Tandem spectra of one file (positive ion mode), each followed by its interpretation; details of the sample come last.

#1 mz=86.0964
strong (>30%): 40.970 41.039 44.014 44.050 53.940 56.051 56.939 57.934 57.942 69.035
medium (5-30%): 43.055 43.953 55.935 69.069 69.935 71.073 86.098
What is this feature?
Likely formula C5H11N ([M+H]+, ion C5H12N+). Some main peaks are unassigned, so the spectrum may be mixed.

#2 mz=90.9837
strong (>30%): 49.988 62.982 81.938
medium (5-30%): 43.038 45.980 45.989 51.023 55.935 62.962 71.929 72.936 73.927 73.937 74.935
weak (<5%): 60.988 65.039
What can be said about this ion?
Likely inorganic or metal-containing ion.

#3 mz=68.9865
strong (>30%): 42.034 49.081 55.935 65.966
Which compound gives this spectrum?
Likely inorganic or metal-containing ion.

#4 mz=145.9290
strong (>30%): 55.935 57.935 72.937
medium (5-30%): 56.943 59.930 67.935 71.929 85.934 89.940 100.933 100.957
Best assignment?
Likely inorganic or metal-containing ion.

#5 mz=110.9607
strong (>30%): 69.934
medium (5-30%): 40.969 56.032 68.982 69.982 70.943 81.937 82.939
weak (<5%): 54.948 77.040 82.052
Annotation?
Likely inorganic or metal-containing ion.

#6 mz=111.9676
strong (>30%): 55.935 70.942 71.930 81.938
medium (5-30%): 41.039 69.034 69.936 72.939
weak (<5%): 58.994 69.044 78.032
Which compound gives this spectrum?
Likely inorganic or metal-containing ion.

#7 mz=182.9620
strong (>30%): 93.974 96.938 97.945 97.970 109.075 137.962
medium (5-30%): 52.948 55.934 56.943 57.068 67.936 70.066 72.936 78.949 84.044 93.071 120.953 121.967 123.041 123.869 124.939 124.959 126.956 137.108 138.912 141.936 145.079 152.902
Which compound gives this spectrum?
Formula: undetermined. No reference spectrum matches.

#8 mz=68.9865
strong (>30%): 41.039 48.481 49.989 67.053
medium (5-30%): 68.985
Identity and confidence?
Likely inorganic or metal-containing ion. This scan alone may not settle the call.

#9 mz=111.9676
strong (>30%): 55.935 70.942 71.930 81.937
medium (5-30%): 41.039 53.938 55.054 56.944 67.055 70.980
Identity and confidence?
Likely inorganic or metal-containing ion.

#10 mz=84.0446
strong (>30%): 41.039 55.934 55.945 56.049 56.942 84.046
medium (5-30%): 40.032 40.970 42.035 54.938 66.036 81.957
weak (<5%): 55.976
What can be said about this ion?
Ion formula probably C4H6NO+. The call may need more than this one scan. Some main peaks are unassigned, so the spectrum may be mixed.

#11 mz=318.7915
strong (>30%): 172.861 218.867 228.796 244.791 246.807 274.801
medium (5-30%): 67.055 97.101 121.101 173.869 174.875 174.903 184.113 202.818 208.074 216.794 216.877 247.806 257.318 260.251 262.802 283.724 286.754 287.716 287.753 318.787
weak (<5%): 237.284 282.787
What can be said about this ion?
Likely inorganic or metal-containing ion.

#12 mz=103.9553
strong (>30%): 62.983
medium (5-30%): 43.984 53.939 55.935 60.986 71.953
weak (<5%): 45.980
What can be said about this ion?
Likely inorganic or metal-containing ion.

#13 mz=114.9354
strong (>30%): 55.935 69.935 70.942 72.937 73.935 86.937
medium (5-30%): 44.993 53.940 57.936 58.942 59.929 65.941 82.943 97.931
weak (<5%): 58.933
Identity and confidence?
Likely inorganic or metal-containing ion.

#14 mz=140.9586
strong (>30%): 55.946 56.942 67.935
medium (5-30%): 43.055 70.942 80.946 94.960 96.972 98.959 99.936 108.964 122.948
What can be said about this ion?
Likely inorganic or metal-containing ion.

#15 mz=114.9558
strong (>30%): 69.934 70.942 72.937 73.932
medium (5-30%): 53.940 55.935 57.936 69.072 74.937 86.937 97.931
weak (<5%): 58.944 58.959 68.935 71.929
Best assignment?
Likely inorganic or metal-containing ion.

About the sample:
Organism: Homo sapiens
MS platform: 6545 Q-TOF LC/MS
Study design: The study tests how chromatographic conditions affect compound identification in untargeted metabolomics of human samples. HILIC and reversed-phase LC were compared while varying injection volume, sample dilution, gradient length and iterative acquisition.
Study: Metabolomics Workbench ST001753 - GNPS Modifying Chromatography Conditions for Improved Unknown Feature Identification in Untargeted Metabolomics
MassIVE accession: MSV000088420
